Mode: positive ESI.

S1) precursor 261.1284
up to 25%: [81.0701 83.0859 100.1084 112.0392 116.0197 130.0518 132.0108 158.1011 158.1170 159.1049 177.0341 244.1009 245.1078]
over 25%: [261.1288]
Ion formula probably C11H21N2O3S+. RT 2.2 min.
Assigned peaks: 81.0701 = C6H9+ (loss of C5H12N2O3S) | 83.0859 = C6H11+ (loss of C5H10N2O3S) | 112.0392 = C5H6NO2+ (loss of C6H15NOS) | 130.0518 = C8H6N2+• | 132.0108 = C4H6NO2S+ (loss of C7H15NO) | 158.1170 = C8H16NO2+ (loss of C3H5NOS) | 177.0341 = C5H9N2O3S+ (loss of C6H12) | 244.1009 = C11H18NO3S+ (loss of NH3) | 261.1288 = C11H21N2O3S+ (precursor)

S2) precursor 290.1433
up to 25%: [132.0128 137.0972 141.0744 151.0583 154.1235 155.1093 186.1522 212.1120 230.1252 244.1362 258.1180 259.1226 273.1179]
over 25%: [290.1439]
Ion C13H24NO4S+, likely [M+H]+ of C13H23NO4S; structure open. This scan alone may not settle the call. RT 2.2 min.
Structure candidates for C13H23NO4S [M+H]+, most likely first: COC(=O)CCCCCCCC1NC(C(=O)O)CS1 (in silico) (17%) | something else (83%)
Assigned peaks: 137.0972 = C9H13O+ (loss of C4H11NO3S) | 141.0744 = C8H13S+ (loss of C5H11NO4) | 151.0583 = C9H11S+ (loss of C4H13NO4) | 154.1235 = C9H16NO+ (loss of C4H8O3S) | 212.1120 = C11H18NOS+ (loss of C2H6O3) | 244.1362 = C12H22NO2S+ (loss of CH2O2) | 290.1439 = C13H24NO4S+ (precursor)

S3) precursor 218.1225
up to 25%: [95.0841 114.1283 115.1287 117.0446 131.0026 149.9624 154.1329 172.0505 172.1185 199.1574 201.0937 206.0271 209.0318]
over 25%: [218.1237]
Low-mass fragments fit 172.1185 C6H14N5O+, 114.1283 C7H16N+. Formula: undetermined. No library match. RT 2.2 min.

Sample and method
Organism or sample type: Mus musculus
MS platform: Bruker impact HD (Q-TOF)
Preparation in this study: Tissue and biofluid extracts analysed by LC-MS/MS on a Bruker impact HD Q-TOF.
Material: maternal brain
Time: embryonic day 17.5
Treatment: poly(I:C) (maternal immune stimulation)
Data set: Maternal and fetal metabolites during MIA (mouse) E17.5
Tags: Microbiome, pregnancy, fetomaternal
